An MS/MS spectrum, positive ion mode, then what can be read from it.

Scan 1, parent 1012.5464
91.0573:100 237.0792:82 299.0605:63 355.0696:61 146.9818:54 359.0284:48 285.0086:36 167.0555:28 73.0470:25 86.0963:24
Likely siloxane background ion. This scan alone may not settle the call. Estimated probability 0.93. Retention 7.5 min.

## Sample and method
Acquired on: Q Exactive
Preparation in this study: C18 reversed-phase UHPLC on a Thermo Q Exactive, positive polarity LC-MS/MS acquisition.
Run type: standard
Method: C18 RP-UHPLC, positive mode, Q Exactive
Data set: ONR HumanStudy
Tags: Sleep
